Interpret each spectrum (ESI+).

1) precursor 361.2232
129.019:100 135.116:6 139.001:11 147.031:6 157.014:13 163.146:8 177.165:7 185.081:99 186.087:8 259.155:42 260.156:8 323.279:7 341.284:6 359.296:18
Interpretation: [M+H]+ of C18H32O7, probably Tributyl citrate, CCCCOC(=O)CC(O)(CC(=O)OCCCC)C(=O)OCCCC. Class: Carboxylic acids and derivatives. Confidence 0.83. Eluted at 7.8 min.
Peaks: 129.019 C5H5O4+ | 135.116 C10H15+ | 157.014 C6H5O5+ | 177.165 C13H21+ | 185.081 C9H13O4+ | 259.155 C13H23O5+
Ranked candidates for C18H32O7 [M+H]+: 83% Tributyl citrate, CCCCOC(=O)CC(O)(CC(=O)OCCCC)C(=O)OCCCC | 17% none of these

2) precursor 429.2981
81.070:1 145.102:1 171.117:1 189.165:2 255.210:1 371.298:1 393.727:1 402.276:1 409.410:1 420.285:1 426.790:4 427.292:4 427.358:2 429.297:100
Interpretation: Ion formula C25H42NaO4+; adduct and structure open. This ion alone may not settle the call. Eluted at 7.8 min.

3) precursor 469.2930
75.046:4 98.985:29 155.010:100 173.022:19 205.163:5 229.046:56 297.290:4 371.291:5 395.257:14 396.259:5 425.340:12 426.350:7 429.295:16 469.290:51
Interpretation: Tentatively the lipid LPG O-16:1 (C22H45O8P, [M+H]+). Confidence 0.58. Eluted at 7.8 min.
Peaks: 98.985 H4O4P+ | 155.010 C3H8O5P+ | 173.022 C3H10O6P+ | 229.046 C6H14O7P+ | 395.257 C19H40O6P+ (loss of C3H6O2) | 469.290 precursor

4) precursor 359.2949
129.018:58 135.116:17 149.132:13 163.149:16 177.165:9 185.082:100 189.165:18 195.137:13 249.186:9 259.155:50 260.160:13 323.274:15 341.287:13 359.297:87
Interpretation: Ion formula C24H39O2+; adduct and structure open. Much of the strong signal is not assigned to this ion. Eluted at 7.8 min.

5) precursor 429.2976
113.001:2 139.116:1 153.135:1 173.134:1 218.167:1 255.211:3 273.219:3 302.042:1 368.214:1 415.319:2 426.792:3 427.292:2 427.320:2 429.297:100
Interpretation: Ion formula C25H42NaO4+; adduct and structure open. This ion alone may not settle the call. Eluted at 7.8 min.

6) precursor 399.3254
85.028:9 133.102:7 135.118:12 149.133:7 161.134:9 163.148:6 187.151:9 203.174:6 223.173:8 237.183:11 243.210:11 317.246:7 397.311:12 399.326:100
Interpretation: Tentative composition C27H43O2+. Eluted at 7.7 min.

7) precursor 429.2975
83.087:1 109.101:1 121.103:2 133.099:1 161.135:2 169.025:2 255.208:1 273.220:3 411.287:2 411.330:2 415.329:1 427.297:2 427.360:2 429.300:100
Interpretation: Ion formula C25H42NaO4+; adduct and structure open. This ion alone may not settle the call. Eluted at 7.8 min.

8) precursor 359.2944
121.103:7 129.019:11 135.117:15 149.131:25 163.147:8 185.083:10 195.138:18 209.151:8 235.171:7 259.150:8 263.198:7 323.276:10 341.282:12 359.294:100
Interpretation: Ion formula C24H39O2+; adduct and structure open. A better scan would help confirm this. Eluted at 7.8 min.

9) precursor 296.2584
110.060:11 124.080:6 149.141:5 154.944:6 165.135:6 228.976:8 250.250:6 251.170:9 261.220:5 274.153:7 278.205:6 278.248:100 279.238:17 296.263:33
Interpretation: Ion formula C18H34NO2+; adduct and structure open. Confidence 0.99. Eluted at 7.8 min.
Peaks: 110.060 C6H8NO+ | 261.220 C18H29O+ (loss of H2O + NH3) | 278.248 C18H32NO+ (loss of H2O)

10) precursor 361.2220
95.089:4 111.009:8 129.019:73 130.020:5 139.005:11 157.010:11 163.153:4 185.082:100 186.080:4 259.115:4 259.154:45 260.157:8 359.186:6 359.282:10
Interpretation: Tentatively Tributyl citrate, CCCCOC(=O)CC(O)(CC(=O)OCCCC)C(=O)OCCCC (C18H32O7, [M+H]+). A better scan would help confirm this. Confidence 0.54. Eluted at 7.9 min.
Peaks: 111.009 C5H3O3+ | 129.019 C5H5O4+ | 185.082 C9H13O4+ | 259.154 C13H23O5+
Ranked candidates for C18H32O7 [M+H]+: 54% Tributyl citrate, CCCCOC(=O)CC(O)(CC(=O)OCCCC)C(=O)OCCCC | 6% tris(2-methylpropyl) 2-hydroxypropane-1,2,3-tricarboxylate, CC(C)COC(=O)CC(O)(CC(=O)OCC(C)C)C(=O)OCC(C)C | 6% CCCCOC(=O)CC(O)(CC(=O)OCC(C)C)C(=O)OCCCC | 34% none of these

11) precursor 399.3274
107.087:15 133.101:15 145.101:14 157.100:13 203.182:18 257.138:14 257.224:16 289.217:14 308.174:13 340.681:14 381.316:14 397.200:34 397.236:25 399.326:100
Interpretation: Tentative composition C27H43O2+. Eluted at 7.9 min.

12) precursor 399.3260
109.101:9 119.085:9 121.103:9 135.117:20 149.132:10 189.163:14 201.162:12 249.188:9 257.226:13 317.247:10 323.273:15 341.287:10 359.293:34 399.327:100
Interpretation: Tentative composition C27H43O2+. Class: Steroids and steroid derivatives. Confidence 0.82. Eluted at 7.8 min.
Peaks: 109.101 C8H13+ | 119.085 C9H11+ | 135.117 C10H15+ | 149.132 C11H17+ | 189.163 C14H21+ | 257.226 C19H29+ | 317.247 C21H33O2+ (loss of C6H10) | 323.273 C24H35+ (loss of C3H8O2) | 359.293 C24H39O2+ (loss of C3H4) | 399.327 precursor

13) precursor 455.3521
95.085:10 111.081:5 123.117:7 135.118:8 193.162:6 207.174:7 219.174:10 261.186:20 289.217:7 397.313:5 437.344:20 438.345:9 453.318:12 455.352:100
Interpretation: Ion C30H47O3+, likely [M+H]+ of C30H46O3; structure open. Class: Prenol lipids. Confidence 0.73. Eluted at 7.7 min.
Peaks: 95.085 C7H11+ | 111.081 C7H11O+ | 123.117 C9H15+ | 135.118 C10H15+ | 207.174 C14H23O+ | 219.174 C15H23O+ | 261.186 C17H25O2+ | 289.217 C19H29O2+ | 397.313 C27H41O2+ (loss of C3H6O) | 437.344 C30H45O2+ (loss of H2O) | 455.352 precursor

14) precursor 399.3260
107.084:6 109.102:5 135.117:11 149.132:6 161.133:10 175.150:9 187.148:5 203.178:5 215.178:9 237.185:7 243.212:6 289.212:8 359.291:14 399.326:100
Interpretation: Ion formula C27H43O2+; adduct and structure open. Class: Steroids and steroid derivatives. Confidence 0.96. Eluted at 7.8 min.
Peaks: 109.102 C8H13+ | 135.117 C10H15+ | 149.132 C11H17+ | 161.133 C12H17+ | 187.148 C14H19+ | 203.178 C15H23+ | 215.178 C16H23+ | 237.185 C15H25O2+ | 243.212 C18H27+
Ranked candidates: 6% 3-hydroxy-5-cholestenoic acid, CC(CCCC(C)C1CCC2C3CC=C4CC(O)CCC4(C)C3CCC12C)C(=O)O as [M+H-H2O]+ | 4% CC(CCC(=O)OCCCO)C1CCC2C3CCC4CC(O)CCC4(C)C3CCC12C as [M+H-2H2O]+ (in silico) | 3% COCCOC(=O)CCC(C)C1CCC2C3CCC4CC(O)CCC4(C)C3CCC12C as [M+H-2H2O]+ | 87% none of these

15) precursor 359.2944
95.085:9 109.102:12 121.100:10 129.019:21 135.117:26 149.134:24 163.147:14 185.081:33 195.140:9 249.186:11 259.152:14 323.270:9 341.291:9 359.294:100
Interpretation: Ion formula C24H39O2+; adduct and structure open. A better scan would help confirm this. Eluted at 7.8 min.

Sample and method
Organism or sample type: Mus musculus
Mass spectrometer: maXis
Study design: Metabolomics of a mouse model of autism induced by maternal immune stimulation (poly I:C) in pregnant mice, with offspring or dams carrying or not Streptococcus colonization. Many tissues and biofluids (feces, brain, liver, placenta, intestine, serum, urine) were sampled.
This injection: material: cecum
Dataset: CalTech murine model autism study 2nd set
